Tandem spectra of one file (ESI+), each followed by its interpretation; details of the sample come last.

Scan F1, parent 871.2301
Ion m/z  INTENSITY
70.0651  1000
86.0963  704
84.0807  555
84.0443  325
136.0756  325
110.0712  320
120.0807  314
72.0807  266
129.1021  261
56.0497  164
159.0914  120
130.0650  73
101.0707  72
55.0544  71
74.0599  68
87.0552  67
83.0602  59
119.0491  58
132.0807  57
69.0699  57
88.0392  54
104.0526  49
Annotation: Small ions: 159.0914 C10H11N2+, 132.0807 C9H10N+, 130.0650 C9H8N+, 110.0712 C5H8N3+, 101.0707 C4H9N2O+, 88.0392 C3H6NO2+, 87.0552 C3H7N2O+, 86.0963 C5H12N+, 84.0807 C5H10N+, 84.0443 C4H6NO+, 83.0602 C4H7N2+, 74.0599 C3H8NO+, 72.0807 C4H10N+, 70.0651 C4H8N+, 69.0699 C5H9+, 56.0497 C3H6N+, 55.0544 C4H7+. Possible markers: 110.0712 (histidine immonium), 86.0963 (leucine or isoleucine immonium), 84.0807 (lysine or pipecolate immonium). Retention time: 303 s.

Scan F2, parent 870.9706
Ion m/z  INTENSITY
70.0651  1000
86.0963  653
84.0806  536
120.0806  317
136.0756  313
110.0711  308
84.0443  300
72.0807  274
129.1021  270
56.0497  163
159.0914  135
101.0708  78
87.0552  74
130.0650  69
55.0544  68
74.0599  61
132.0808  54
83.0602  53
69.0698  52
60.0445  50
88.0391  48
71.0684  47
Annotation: Small ions: 159.0914 C10H11N2+, 132.0808 C9H10N+, 130.0650 C9H8N+, 110.0711 C5H8N3+, 101.0708 C4H9N2O+, 87.0552 C3H7N2O+, 86.0963 C5H12N+, 84.0806 C5H10N+, 84.0443 C4H6NO+, 83.0602 C4H7N2+, 74.0599 C3H8NO+, 72.0807 C4H10N+, 70.0651 C4H8N+, 69.0698 C5H9+, 60.0445 C2H6NO+, 56.0497 C3H6N+, 55.0544 C4H7+. Possible markers: 110.0711 (histidine immonium), 86.0963 (leucine or isoleucine immonium), 84.0806 (lysine or pipecolate immonium). Retention time: 303 s.

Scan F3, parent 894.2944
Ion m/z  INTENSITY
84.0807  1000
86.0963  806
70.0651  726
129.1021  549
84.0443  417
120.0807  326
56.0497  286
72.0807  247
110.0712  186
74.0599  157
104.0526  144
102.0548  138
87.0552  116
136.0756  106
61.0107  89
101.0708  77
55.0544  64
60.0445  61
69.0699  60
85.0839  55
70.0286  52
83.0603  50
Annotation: Small ions: 110.0712 C5H8N3+, 102.0548 C4H8NO2+, 101.0708 C4H9N2O+, 87.0552 C3H7N2O+, 86.0963 C5H12N+, 84.0807 C5H10N+, 84.0443 C4H6NO+, 83.0603 C4H7N2+, 74.0599 C3H8NO+, 72.0807 C4H10N+, 70.0651 C4H8N+, 70.0286 C3H4NO+, 69.0699 C5H9+, 60.0445 C2H6NO+, 56.0497 C3H6N+, 55.0544 C4H7+. Possible markers: 110.0712 (histidine immonium), 86.0963 (leucine or isoleucine immonium), 84.0807 (lysine or pipecolate immonium). Retention time: 306 s.

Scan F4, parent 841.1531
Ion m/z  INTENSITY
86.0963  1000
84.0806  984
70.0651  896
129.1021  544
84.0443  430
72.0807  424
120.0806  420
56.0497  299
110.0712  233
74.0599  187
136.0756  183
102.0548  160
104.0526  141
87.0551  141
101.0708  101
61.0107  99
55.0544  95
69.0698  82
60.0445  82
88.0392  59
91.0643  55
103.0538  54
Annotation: Small ions: 110.0712 C5H8N3+, 103.0538 C8H7+, 102.0548 C4H8NO2+, 101.0708 C4H9N2O+, 88.0392 C3H6NO2+, 87.0551 C3H7N2O+, 86.0963 C5H12N+, 84.0806 C5H10N+, 84.0443 C4H6NO+, 74.0599 C3H8NO+, 72.0807 C4H10N+, 70.0651 C4H8N+, 69.0698 C5H9+, 60.0445 C2H6NO+, 56.0497 C3H6N+, 55.0544 C4H7+. Possible markers: 110.0712 (histidine immonium), 86.0963 (leucine or isoleucine immonium), 84.0806 (lysine or pipecolate immonium). Retention time: 306 s.

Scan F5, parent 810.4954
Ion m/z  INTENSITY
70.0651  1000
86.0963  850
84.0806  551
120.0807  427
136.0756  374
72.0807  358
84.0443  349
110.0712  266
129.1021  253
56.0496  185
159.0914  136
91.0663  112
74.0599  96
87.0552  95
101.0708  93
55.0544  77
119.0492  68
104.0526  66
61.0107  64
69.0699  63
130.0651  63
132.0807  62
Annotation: Small ions: 159.0914 C10H11N2+, 132.0807 C9H10N+, 130.0651 C9H8N+, 110.0712 C5H8N3+, 101.0708 C4H9N2O+, 87.0552 C3H7N2O+, 86.0963 C5H12N+, 84.0806 C5H10N+, 84.0443 C4H6NO+, 74.0599 C3H8NO+, 72.0807 C4H10N+, 70.0651 C4H8N+, 69.0699 C5H9+, 56.0496 C3H6N+, 55.0544 C4H7+. Possible markers: 110.0712 (histidine immonium), 84.0806 (lysine or pipecolate immonium), 84.0443 (glutamate or glutamine fragment). Retention time: 305 s.

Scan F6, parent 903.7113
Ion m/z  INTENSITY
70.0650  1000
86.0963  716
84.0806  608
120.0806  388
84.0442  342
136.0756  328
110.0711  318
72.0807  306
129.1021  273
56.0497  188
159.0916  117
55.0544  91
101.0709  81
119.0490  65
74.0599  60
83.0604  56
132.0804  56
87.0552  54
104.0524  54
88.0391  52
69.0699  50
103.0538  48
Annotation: Small ions: 159.0916 C10H11N2+, 132.0804 C9H10N+, 110.0711 C5H8N3+, 101.0709 C4H9N2O+, 88.0391 C3H6NO2+, 87.0552 C3H7N2O+, 86.0963 C5H12N+, 84.0806 C5H10N+, 84.0442 C4H6NO+, 83.0604 C4H7N2+, 74.0599 C3H8NO+, 72.0807 C4H10N+, 70.0650 C4H8N+, 56.0497 C3H6N+, 55.0544 C4H7+. Possible markers: 110.0711 (histidine immonium), 86.0963 (leucine or isoleucine immonium), 84.0806 (lysine or pipecolate immonium). Retention time: 306 s.

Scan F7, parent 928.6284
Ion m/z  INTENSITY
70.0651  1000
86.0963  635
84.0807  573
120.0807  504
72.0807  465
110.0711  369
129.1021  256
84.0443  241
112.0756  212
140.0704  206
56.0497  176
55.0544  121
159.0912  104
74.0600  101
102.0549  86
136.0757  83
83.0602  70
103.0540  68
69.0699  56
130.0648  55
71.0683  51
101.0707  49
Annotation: Small ions: 159.0912 C10H11N2+, 140.0704 C7H10NO2+, 130.0648 C9H8N+, 112.0756 C6H10NO+, 110.0711 C5H8N3+, 103.0540 C8H7+, 102.0549 C4H8NO2+, 86.0963 C5H12N+, 84.0807 C5H10N+, 84.0443 C4H6NO+, 83.0602 C4H7N2+, 74.0600 C3H8NO+, 72.0807 C4H10N+, 70.0651 C4H8N+, 69.0699 C5H9+, 56.0497 C3H6N+, 55.0544 C4H7+. Possible markers: 110.0711 (histidine immonium), 86.0963 (leucine or isoleucine immonium), 84.0807 (lysine or pipecolate immonium). Retention time: 304 s.

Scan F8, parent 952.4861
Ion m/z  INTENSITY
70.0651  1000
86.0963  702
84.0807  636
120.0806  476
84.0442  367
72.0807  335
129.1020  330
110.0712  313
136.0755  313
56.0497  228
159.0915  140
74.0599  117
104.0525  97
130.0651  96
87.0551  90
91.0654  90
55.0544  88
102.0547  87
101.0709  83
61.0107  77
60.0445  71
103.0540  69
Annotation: Small ions: 159.0915 C10H11N2+, 130.0651 C9H8N+, 110.0712 C5H8N3+, 103.0540 C8H7+, 102.0547 C4H8NO2+, 101.0709 C4H9N2O+, 87.0551 C3H7N2O+, 86.0963 C5H12N+, 84.0807 C5H10N+, 84.0442 C4H6NO+, 74.0599 C3H8NO+, 72.0807 C4H10N+, 70.0651 C4H8N+, 60.0445 C2H6NO+, 56.0497 C3H6N+, 55.0544 C4H7+. Possible markers: 110.0712 (histidine immonium), 86.0963 (leucine or isoleucine immonium), 84.0807 (lysine or pipecolate immonium). Retention time: 304 s.

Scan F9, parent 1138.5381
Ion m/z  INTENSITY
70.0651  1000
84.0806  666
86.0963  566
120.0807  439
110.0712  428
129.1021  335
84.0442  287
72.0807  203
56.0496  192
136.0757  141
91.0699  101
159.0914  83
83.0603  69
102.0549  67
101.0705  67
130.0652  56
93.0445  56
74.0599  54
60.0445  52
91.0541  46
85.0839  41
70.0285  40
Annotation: Small ions: 159.0914 C10H11N2+, 130.0652 C9H8N+, 110.0712 C5H8N3+, 102.0549 C4H8NO2+, 101.0705 C4H9N2O+, 93.0445 C5H5N2+, 86.0963 C5H12N+, 84.0806 C5H10N+, 84.0442 C4H6NO+, 83.0603 C4H7N2+, 74.0599 C3H8NO+, 72.0807 C4H10N+, 70.0651 C4H8N+, 60.0445 C2H6NO+, 56.0496 C3H6N+. Possible markers: 110.0712 (histidine immonium), 86.0963 (leucine or isoleucine immonium), 84.0806 (lysine or pipecolate immonium). Retention time: 304 s.

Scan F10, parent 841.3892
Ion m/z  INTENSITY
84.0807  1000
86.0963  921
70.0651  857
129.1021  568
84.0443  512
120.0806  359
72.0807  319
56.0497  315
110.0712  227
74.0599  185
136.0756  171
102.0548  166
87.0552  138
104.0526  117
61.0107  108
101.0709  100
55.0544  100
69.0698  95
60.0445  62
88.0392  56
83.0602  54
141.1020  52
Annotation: Small ions: 141.1020 C7H13N2O+, 110.0712 C5H8N3+, 102.0548 C4H8NO2+, 101.0709 C4H9N2O+, 88.0392 C3H6NO2+, 87.0552 C3H7N2O+, 86.0963 C5H12N+, 84.0807 C5H10N+, 84.0443 C4H6NO+, 83.0602 C4H7N2+, 74.0599 C3H8NO+, 72.0807 C4H10N+, 70.0651 C4H8N+, 69.0698 C5H9+, 60.0445 C2H6NO+, 56.0497 C3H6N+, 55.0544 C4H7+. Possible markers: 110.0712 (histidine immonium), 86.0963 (leucine or isoleucine immonium), 84.0807 (lysine or pipecolate immonium). Retention time: 305 s.

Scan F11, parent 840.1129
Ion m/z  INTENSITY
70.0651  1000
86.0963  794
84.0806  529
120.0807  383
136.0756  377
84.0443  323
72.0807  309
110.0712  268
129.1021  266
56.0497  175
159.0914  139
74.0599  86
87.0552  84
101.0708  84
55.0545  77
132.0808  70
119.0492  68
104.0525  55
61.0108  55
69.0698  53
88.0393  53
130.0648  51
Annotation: Small ions: 159.0914 C10H11N2+, 132.0808 C9H10N+, 130.0648 C9H8N+, 110.0712 C5H8N3+, 101.0708 C4H9N2O+, 88.0393 C3H6NO2+, 87.0552 C3H7N2O+, 86.0963 C5H12N+, 84.0806 C5H10N+, 84.0443 C4H6NO+, 74.0599 C3H8NO+, 72.0807 C4H10N+, 70.0651 C4H8N+, 69.0698 C5H9+, 56.0497 C3H6N+, 55.0545 C4H7+. Possible markers: 110.0712 (histidine immonium), 86.0963 (leucine or isoleucine immonium), 84.0806 (lysine or pipecolate immonium). Retention time: 303 s.

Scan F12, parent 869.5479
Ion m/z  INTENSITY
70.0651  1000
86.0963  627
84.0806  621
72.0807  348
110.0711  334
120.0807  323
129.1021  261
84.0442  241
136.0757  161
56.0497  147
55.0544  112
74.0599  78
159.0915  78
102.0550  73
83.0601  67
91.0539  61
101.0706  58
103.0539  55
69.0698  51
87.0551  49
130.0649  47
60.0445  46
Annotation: Small ions: 159.0915 C10H11N2+, 110.0711 C5H8N3+, 103.0539 C8H7+, 102.0550 C4H8NO2+, 101.0706 C4H9N2O+, 91.0539 C7H7+, 86.0963 C5H12N+, 84.0806 C5H10N+, 84.0442 C4H6NO+, 83.0601 C4H7N2+, 74.0599 C3H8NO+, 72.0807 C4H10N+, 70.0651 C4H8N+, 69.0698 C5H9+, 56.0497 C3H6N+, 55.0544 C4H7+. Possible markers: 110.0711 (histidine immonium), 86.0963 (leucine or isoleucine immonium), 84.0806 (lysine or pipecolate immonium). Retention time: 304 s.

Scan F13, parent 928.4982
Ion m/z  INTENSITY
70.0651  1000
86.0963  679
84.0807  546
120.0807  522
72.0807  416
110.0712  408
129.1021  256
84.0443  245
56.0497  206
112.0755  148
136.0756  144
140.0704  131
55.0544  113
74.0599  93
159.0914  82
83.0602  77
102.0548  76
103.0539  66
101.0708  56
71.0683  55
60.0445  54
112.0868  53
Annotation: Ion formula probably C46H78N3O12S2+. This ion alone may not settle the call. Retention time: 305 s.
Fragment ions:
- 55.0544 = C4H7+
- 56.0497 = C3H6N+
- 60.0445 = C2H6NO+
- 70.0651 = C4H8N+
- 72.0807 = C4H10N+
- 74.0599 = C3H8NO+
- 83.0602 = C4H7N2+
- 84.0443 = C4H6NO+
- 84.0807 = C5H10N+
- 86.0963 = C5H12N+
- 101.0708 = C4H9N2O+
- 102.0548 = C4H8NO2+
- 103.0539 = C8H7+
- 110.0712 = C5H8N3+
- 112.0755 = C6H10NO+
- 112.0868 = C5H10N3+
- 140.0704 = C7H10NO2+
- 159.0914 = C10H11N2+

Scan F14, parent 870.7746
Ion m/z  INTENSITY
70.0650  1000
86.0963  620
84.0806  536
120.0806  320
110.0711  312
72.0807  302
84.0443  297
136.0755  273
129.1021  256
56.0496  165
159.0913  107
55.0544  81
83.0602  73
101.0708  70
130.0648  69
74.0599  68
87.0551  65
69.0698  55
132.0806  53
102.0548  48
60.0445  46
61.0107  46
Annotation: Small ions: 159.0913 C10H11N2+, 132.0806 C9H10N+, 130.0648 C9H8N+, 110.0711 C5H8N3+, 101.0708 C4H9N2O+, 87.0551 C3H7N2O+, 86.0963 C5H12N+, 84.0806 C5H10N+, 84.0443 C4H6NO+, 83.0602 C4H7N2+, 74.0599 C3H8NO+, 72.0807 C4H10N+, 70.0650 C4H8N+, 69.0698 C5H9+, 56.0496 C3H6N+, 55.0544 C4H7+. Possible markers: 110.0711 (histidine immonium), 86.0963 (leucine or isoleucine immonium), 84.0806 (lysine or pipecolate immonium). Retention time: 305 s.

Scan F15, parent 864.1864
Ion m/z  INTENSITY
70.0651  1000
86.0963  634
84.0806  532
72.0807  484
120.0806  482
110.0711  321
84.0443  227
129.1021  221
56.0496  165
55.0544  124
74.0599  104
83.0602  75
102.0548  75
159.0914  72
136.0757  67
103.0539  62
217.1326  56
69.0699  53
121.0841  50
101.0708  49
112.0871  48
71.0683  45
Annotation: Small ions: 159.0914 C10H11N2+, 110.0711 C5H8N3+, 103.0539 C8H7+, 102.0548 C4H8NO2+, 86.0963 C5H12N+, 84.0806 C5H10N+, 84.0443 C4H6NO+, 83.0602 C4H7N2+, 74.0599 C3H8NO+, 72.0807 C4H10N+, 70.0651 C4H8N+, 69.0699 C5H9+, 56.0496 C3H6N+, 55.0544 C4H7+. Possible markers: 110.0711 (histidine immonium), 86.0963 (leucine or isoleucine immonium), 84.0806 (lysine or pipecolate immonium). Retention time: 305 s.

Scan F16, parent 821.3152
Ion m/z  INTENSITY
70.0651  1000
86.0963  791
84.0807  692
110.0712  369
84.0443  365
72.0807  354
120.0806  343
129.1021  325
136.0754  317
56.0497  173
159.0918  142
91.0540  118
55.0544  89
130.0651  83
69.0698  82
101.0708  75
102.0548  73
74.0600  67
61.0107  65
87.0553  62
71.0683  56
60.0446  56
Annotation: Small ions: 159.0918 C10H11N2+, 130.0651 C9H8N+, 110.0712 C5H8N3+, 102.0548 C4H8NO2+, 101.0708 C4H9N2O+, 91.0540 C7H7+, 87.0553 C3H7N2O+, 86.0963 C5H12N+, 84.0807 C5H10N+, 84.0443 C4H6NO+, 74.0600 C3H8NO+, 72.0807 C4H10N+, 70.0651 C4H8N+, 69.0698 C5H9+, 60.0446 C2H6NO+, 56.0497 C3H6N+, 55.0544 C4H7+. Possible markers: 110.0712 (histidine immonium), 86.0963 (leucine or isoleucine immonium), 84.0807 (lysine or pipecolate immonium). Retention time: 303 s.

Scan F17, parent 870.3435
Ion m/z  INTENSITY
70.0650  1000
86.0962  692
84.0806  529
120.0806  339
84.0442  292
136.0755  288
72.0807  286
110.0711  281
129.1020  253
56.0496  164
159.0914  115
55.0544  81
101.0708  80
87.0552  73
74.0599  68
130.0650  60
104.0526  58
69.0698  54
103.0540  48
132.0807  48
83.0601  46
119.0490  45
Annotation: Small ions: 159.0914 C10H11N2+, 130.0650 C9H8N+, 110.0711 C5H8N3+, 101.0708 C4H9N2O+, 87.0552 C3H7N2O+, 86.0962 C5H12N+, 84.0806 C5H10N+, 84.0442 C4H6NO+, 74.0599 C3H8NO+, 72.0807 C4H10N+, 70.0650 C4H8N+, 69.0698 C5H9+, 56.0496 C3H6N+, 55.0544 C4H7+. Possible markers: 110.0711 (histidine immonium), 86.0962 (leucine or isoleucine immonium), 84.0806 (lysine or pipecolate immonium). Retention time: 303 s.

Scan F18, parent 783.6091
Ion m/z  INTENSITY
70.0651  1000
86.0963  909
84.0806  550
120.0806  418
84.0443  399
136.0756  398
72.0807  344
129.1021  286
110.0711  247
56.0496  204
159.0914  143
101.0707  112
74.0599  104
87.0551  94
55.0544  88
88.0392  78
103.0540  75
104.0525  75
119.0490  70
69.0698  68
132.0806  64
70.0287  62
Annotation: Small ions: 159.0914 C10H11N2+, 132.0806 C9H10N+, 110.0711 C5H8N3+, 103.0540 C8H7+, 101.0707 C4H9N2O+, 88.0392 C3H6NO2+, 87.0551 C3H7N2O+, 86.0963 C5H12N+, 84.0806 C5H10N+, 84.0443 C4H6NO+, 74.0599 C3H8NO+, 72.0807 C4H10N+, 70.0651 C4H8N+, 70.0287 C3H4NO+, 69.0698 C5H9+, 56.0496 C3H6N+, 55.0544 C4H7+. Possible markers: 110.0711 (histidine immonium), 86.0963 (leucine or isoleucine immonium), 84.0806 (lysine or pipecolate immonium). Retention time: 302 s.

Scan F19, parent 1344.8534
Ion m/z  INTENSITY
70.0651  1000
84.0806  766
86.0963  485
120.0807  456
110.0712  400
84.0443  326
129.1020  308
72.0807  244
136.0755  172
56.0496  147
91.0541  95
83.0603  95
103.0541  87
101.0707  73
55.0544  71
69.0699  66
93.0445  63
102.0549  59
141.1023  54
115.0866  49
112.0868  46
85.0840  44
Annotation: Small ions: 141.1023 C7H13N2O+, 110.0712 C5H8N3+, 103.0541 C8H7+, 102.0549 C4H8NO2+, 101.0707 C4H9N2O+, 93.0445 C5H5N2+, 91.0541 C7H7+, 86.0963 C5H12N+, 84.0806 C5H10N+, 84.0443 C4H6NO+, 83.0603 C4H7N2+, 72.0807 C4H10N+, 70.0651 C4H8N+, 69.0699 C5H9+, 56.0496 C3H6N+, 55.0544 C4H7+. Possible markers: 110.0712 (histidine immonium), 86.0963 (leucine or isoleucine immonium), 84.0806 (lysine or pipecolate immonium). Retention time: 304 s.

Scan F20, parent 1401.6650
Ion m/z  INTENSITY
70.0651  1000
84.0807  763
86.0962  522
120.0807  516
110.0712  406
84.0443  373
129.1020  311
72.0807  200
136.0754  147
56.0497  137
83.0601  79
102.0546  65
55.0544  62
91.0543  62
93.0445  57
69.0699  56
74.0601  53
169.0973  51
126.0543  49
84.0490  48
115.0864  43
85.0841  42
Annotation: Small ions: 169.0973 C8H13N2O2+, 110.0712 C5H8N3+, 102.0546 C4H8NO2+, 93.0445 C5H5N2+, 91.0543 C7H7+, 86.0962 C5H12N+, 84.0807 C5H10N+, 84.0443 C4H6NO+, 83.0601 C4H7N2+, 74.0601 C3H8NO+, 72.0807 C4H10N+, 70.0651 C4H8N+, 69.0699 C5H9+, 56.0497 C3H6N+, 55.0544 C4H7+. Possible markers: 110.0712 (histidine immonium), 86.0962 (leucine or isoleucine immonium), 84.0807 (lysine or pipecolate immonium). Retention time: 305 s.

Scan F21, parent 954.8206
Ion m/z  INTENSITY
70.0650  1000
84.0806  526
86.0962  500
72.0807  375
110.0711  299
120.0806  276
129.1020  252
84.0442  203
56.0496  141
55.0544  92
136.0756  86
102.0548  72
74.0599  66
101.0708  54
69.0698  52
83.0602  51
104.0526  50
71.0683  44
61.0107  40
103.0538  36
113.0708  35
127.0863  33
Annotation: Small ions: 110.0711 C5H8N3+, 102.0548 C4H8NO2+, 101.0708 C4H9N2O+, 86.0962 C5H12N+, 84.0806 C5H10N+, 84.0442 C4H6NO+, 83.0602 C4H7N2+, 74.0599 C3H8NO+, 72.0807 C4H10N+, 70.0650 C4H8N+, 69.0698 C5H9+, 56.0496 C3H6N+, 55.0544 C4H7+. Possible markers: 110.0711 (histidine immonium), 86.0962 (leucine or isoleucine immonium), 84.0806 (lysine or pipecolate immonium). Retention time: 306 s.

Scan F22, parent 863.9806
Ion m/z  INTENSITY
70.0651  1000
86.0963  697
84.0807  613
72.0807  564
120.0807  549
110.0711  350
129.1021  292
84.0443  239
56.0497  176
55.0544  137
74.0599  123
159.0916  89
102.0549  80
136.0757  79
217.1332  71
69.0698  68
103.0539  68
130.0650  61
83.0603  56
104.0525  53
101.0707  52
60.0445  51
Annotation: Small ions: 159.0916 C10H11N2+, 130.0650 C9H8N+, 110.0711 C5H8N3+, 103.0539 C8H7+, 102.0549 C4H8NO2+, 101.0707 C4H9N2O+, 86.0963 C5H12N+, 84.0807 C5H10N+, 84.0443 C4H6NO+, 83.0603 C4H7N2+, 74.0599 C3H8NO+, 72.0807 C4H10N+, 70.0651 C4H8N+, 69.0698 C5H9+, 60.0445 C2H6NO+, 56.0497 C3H6N+, 55.0544 C4H7+. Possible markers: 110.0711 (histidine immonium), 86.0963 (leucine or isoleucine immonium), 84.0807 (lysine or pipecolate immonium). Retention time: 303 s.

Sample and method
Sample origin: Mus musculus
MS platform: Q Exactive
Run details: material: liver; extract: 70% methanol
Data set: BAAT knockout mouse metabolome
Tags: Mouse, bile acid, BAAT
Repository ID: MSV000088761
